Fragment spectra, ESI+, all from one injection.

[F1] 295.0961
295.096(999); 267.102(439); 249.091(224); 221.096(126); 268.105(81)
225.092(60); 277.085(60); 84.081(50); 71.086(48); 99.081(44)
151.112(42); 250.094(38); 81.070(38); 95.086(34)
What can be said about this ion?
Mass differences fit H2O to 277.085, CO to 267.102, CH2O2 to 249.091, C2H2O3 to 221.096. Low-mass fragments fit 95.086 C7H11+, 84.081 C5H10N+, 81.070 C6H9+, 71.086 C5H11+. Candidate ion formulas, none certain: C10H19N2O6S+ 0.19; C13H16ClN4O2+ 0.16. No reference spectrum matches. tR 2.9 min.

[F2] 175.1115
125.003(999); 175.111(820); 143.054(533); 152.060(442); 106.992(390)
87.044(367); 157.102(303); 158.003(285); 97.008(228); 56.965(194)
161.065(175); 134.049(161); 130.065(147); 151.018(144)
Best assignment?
Mass differences fit H2O to 157.102. The ion is C12H15O+. Another ion of the same compound would help confirm this. Much of the strong signal is not assigned to this ion. tR 2.9 min.

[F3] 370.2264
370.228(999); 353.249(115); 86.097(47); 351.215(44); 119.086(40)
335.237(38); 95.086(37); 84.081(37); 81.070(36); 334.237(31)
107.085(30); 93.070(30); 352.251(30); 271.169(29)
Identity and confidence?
Low-mass fragments fit 119.086 C9H11+, 107.085 C8H11+, 95.086 C7H11+, 93.070 C7H9+, 86.097 C5H12N+, 84.081 C5H10N+, 81.070 C6H9+. Commonly read as 86.097 (leucine or isoleucine immonium), 84.081 (lysine or pipecolate immonium), though other structures fit. No formula scored well. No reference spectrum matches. tR 3.0 min.

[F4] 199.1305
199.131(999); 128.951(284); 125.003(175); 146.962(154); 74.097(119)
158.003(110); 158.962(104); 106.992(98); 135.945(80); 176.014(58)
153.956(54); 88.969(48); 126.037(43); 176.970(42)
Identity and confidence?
Best ion formula, uncertain: C9H20NaO3+. Another ion of the same compound would help confirm this. tR 2.9 min.

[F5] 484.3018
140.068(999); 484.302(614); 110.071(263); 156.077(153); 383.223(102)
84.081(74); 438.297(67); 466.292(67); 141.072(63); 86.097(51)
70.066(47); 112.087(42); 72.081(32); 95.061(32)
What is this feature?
Best ion formula, uncertain: C24H42N3O7+. This scan alone may not settle the call. tR 3.0 min.

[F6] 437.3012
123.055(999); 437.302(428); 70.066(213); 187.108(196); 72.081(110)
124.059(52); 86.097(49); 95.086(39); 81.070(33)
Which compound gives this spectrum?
Best ion formula, uncertain: C24H41N2O5+. This scan alone may not settle the call. Estimated probability 0.53. tR 3.0 min.

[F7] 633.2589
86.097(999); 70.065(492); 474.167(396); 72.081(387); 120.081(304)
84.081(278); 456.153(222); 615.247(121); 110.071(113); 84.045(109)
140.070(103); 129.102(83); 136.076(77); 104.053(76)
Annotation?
Mass differences fit H2O to 615.247. Likely formula C33H36N4O9 ([M+H]+, ion C33H37N4O9+). This scan alone may not settle the call. Estimated probability 0.71. tR 2.9 min.

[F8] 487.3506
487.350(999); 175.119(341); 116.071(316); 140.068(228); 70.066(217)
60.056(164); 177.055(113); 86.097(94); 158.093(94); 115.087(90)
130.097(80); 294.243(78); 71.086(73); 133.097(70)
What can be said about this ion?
Best ion formula, uncertain: C27H48N2NaO4+. Class: Steroids and steroid derivatives. Another ion of the same compound would help confirm this. Estimated probability 0.85. tR 3.0 min.

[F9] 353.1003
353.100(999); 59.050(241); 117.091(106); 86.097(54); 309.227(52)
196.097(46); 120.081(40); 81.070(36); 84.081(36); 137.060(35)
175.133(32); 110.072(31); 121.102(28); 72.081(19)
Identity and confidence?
Low-mass fragments fit 121.102 C9H13+, 120.081 C8H10N+, 117.091 C6H13O2+, 86.097 C5H12N+, 84.081 C5H10N+, 81.070 C6H9+, 72.081 C4H10N+, 59.050 C3H7O+. Commonly read as 120.081 (phenylalanine immonium), 86.097 (leucine or isoleucine immonium), though other structures fit. No formula scored well. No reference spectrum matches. tR 2.9 min.

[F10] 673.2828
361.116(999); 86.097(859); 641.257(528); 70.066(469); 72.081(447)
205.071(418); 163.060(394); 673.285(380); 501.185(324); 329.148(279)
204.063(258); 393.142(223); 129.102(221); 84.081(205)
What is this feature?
Mass differences fit CH4O to 641.257. Likely formula C34H42N4O9 ([M+Na]+, ion C34H42N4NaO9+). Estimated probability 0.74. tR 2.9 min.

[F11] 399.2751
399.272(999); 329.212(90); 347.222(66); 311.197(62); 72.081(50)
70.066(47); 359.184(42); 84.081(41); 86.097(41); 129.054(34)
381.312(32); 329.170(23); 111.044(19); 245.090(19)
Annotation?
Low-mass fragments fit 86.097 C5H12N+, 84.081 C5H10N+, 72.081 C4H10N+, 70.066 C4H8N+. Commonly read as 86.097 (leucine or isoleucine immonium), 84.081 (lysine or pipecolate immonium), 70.066 (proline immonium), though other structures fit. No formula scored well. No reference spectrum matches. tR 2.9 min.

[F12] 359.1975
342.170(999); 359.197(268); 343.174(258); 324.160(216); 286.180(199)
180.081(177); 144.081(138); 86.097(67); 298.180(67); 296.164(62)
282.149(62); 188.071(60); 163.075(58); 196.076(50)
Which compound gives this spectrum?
Mass differences fit NH3 to 342.170, H2O + NH3 to 324.160. Likely formula C20H26N2O4 ([M+H]+, ion C20H27N2O4+). Estimated probability 0.79. tR 3.0 min.
Structure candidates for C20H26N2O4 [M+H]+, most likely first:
O=C(O)CCCCCCCC1NC(C(=O)O)Cc2c1[nH]c1ccccc21 (in silico) (0.17)
something else (0.83)

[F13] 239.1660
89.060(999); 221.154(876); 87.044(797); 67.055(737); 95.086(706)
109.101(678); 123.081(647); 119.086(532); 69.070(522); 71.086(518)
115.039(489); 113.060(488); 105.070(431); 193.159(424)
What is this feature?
Low-mass fragments fit 119.086 C9H11+, 109.101 C8H13+, 95.086 C7H11+, 89.060 C4H9O2+, 87.044 C4H7O2+, 71.086 C5H11+, 69.070 C5H9+, 67.055 C5H7+. Commonly read as 89.060 (polyethylene glycol unit), though other structures fit. No formula scored well. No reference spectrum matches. tR 2.9 min.

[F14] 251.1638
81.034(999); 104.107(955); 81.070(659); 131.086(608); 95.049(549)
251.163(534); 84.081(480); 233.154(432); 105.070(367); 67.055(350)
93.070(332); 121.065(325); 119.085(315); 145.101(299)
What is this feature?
Mass differences fit H2O to 233.154. Low-mass fragments fit 131.086 C10H11+, 105.070 C8H9+, 104.107 C5H14NO+, 93.070 C7H9+, 84.081 C5H10N+, 81.070 C6H9+, 81.034 C5H5O+, 67.055 C5H7+. Commonly read as 104.107 (choline), 84.081 (lysine or pipecolate immonium), though other structures fit. No formula scored well. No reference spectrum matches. tR 3.0 min.

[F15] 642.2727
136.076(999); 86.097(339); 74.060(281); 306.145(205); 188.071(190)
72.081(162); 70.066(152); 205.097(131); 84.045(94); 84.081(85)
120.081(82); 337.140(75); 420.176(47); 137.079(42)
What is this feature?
Likely formula C31H39N5O10 ([M+H]+, ion C31H40N5O10+). Estimated probability 0.82. tR 2.9 min.
Structure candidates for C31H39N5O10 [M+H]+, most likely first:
CC(O)C(=O)NC(C(=O)NC(Cc1ccc(O)cc1)C(=O)NC(C(=O)NC(Cc1c[nH]c2ccccc12)C(=O)O)C(C)O)C(C)O (in silico) (0.10)
something else (0.90)

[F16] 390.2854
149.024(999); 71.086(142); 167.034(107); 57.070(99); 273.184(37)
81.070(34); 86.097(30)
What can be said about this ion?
Best ion formula, uncertain: C20H40NO6+. This scan alone may not settle the call. Estimated probability 0.70. tR 2.9 min.

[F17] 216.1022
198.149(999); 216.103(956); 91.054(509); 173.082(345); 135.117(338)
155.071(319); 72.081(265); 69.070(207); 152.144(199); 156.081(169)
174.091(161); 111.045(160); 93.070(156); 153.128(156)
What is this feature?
Mass differences fit C2H2O to 174.091, C2H4O2 to 156.081. The ion is C13H14NO2+. This scan alone may not settle the call. tR 3.0 min.

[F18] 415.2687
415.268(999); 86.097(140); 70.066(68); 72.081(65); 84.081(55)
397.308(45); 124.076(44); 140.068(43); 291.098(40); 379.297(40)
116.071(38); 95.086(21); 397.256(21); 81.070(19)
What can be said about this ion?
Low-mass fragments fit 124.076 C7H10NO+, 116.071 C5H10NO2+, 95.086 C7H11+, 86.097 C5H12N+, 84.081 C5H10N+, 81.070 C6H9+, 72.081 C4H10N+, 70.066 C4H8N+. Commonly read as 86.097 (leucine or isoleucine immonium), 84.081 (lysine or pipecolate immonium), 70.066 (proline immonium), though other structures fit. No formula scored well. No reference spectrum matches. tR 3.0 min.

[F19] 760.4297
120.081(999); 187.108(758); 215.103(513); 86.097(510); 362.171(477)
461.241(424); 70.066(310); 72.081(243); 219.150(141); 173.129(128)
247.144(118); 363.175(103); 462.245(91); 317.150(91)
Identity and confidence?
Likely formula C37H57N7O10 ([M+H]+, ion C37H58N7O10+). This scan alone may not settle the call. Estimated probability 0.87. tR 3.0 min.

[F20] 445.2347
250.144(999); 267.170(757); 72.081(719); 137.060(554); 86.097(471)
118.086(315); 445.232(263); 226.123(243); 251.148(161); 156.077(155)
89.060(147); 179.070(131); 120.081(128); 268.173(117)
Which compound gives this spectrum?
[M+H]+ of C24H32N2O6; best candidate, uncertain: JBIR-94, COc1cc(CCC(=O)NCCCCNC(=O)CCc2ccc(O)c(OC)c2)ccc1O. Class: Phenols. Estimated probability 0.65. tR 2.9 min.
Structure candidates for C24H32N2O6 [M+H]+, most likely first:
JBIR-94, COc1cc(CCC(=O)NCCCCNC(=O)CCc2ccc(O)c(OC)c2)ccc1O (0.65)
something else (0.35)

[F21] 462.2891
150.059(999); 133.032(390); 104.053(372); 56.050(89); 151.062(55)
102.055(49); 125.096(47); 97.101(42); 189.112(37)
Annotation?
Best ion formula, uncertain: C23H44NO6S+. Estimated probability 0.72. tR 3.0 min.

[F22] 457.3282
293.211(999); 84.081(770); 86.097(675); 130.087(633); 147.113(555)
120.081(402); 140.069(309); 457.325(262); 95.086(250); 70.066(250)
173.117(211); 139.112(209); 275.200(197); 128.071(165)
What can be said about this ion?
Best ion formula, uncertain: C24H45N2O6+. Estimated probability 0.56. tR 3.0 min.

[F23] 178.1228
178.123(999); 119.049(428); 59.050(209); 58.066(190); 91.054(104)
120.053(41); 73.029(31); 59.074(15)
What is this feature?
Mass differences fit C3H9N to 119.049. Tentatively trimethyl(phenacyl)azanium, C[N+](C)(C)CC(=O)c1ccccc1 or a related isomer (C11H16NO, [M]+). Estimated probability 0.51. tR 2.9 min.
Structure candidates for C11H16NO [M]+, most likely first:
trimethyl(phenacyl)azanium, C[N+](C)(C)CC(=O)c1ccccc1 (0.43)
something else (0.57)

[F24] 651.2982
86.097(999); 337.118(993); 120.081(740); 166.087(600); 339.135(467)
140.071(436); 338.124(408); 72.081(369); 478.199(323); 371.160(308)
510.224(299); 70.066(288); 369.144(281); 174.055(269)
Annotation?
Low-mass fragments fit 120.081 C8H10N+, 86.097 C5H12N+, 72.081 C4H10N+, 70.066 C4H8N+. Commonly read as 120.081 (phenylalanine immonium), 86.097 (leucine or isoleucine immonium), 70.066 (proline immonium), though other structures fit. No formula scored well. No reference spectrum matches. tR 2.9 min.

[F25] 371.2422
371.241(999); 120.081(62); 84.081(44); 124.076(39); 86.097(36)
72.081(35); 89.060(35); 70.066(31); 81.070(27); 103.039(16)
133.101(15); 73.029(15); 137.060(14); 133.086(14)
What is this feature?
Low-mass fragments fit 120.081 C8H10N+, 103.039 C4H7O3+, 89.060 C4H9O2+, 86.097 C5H12N+, 84.081 C5H10N+, 81.070 C6H9+, 72.081 C4H10N+, 70.066 C4H8N+. Commonly read as 120.081 (phenylalanine immonium), 89.060 (polyethylene glycol unit), 86.097 (leucine or isoleucine immonium), though other structures fit. No formula scored well. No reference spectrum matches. tR 3.0 min.

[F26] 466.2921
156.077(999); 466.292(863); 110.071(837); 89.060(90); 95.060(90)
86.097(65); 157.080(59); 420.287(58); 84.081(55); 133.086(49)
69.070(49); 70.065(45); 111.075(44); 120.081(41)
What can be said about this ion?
Best ion formula, uncertain: C24H40N3O6+. Estimated probability 0.64. tR 2.9 min.

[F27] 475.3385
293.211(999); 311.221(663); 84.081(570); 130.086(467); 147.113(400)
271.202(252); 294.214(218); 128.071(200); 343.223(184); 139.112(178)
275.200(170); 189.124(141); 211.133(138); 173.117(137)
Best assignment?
Best ion formula, uncertain: C24H47N2O7+. Estimated probability 0.59. tR 2.9 min.

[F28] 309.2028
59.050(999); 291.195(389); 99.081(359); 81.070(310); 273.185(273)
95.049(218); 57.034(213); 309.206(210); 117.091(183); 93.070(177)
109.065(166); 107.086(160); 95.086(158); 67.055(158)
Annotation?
Low-mass fragments fit 107.086 C8H11+, 95.086 C7H11+, 93.070 C7H9+, 81.070 C6H9+, 67.055 C5H7+, 59.050 C3H7O+, 57.034 C3H5O+. No formula scored well. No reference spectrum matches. tR 2.9 min.

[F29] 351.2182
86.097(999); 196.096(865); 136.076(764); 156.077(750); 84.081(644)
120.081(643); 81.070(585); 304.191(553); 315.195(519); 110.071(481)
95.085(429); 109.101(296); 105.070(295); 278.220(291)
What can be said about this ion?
Low-mass fragments fit 120.081 C8H10N+, 109.101 C8H13+, 105.070 C8H9+, 95.085 C7H11+, 86.097 C5H12N+, 84.081 C5H10N+, 81.070 C6H9+. Commonly read as 120.081 (phenylalanine immonium), 86.097 (leucine or isoleucine immonium), 84.081 (lysine or pipecolate immonium), though other structures fit. No formula scored well. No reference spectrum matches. tR 2.9 min.

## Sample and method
Species: Mus musculus
Acquired on: Q Exactive
Preparation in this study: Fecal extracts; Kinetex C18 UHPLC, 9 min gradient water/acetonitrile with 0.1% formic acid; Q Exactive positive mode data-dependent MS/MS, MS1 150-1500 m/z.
Sample metadata: material: feces; method: C18 UHPLC, Q Exactive, positive mode; strain: C57BL/6N
Data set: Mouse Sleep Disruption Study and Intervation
Keywords: Sleep Disruption
Repository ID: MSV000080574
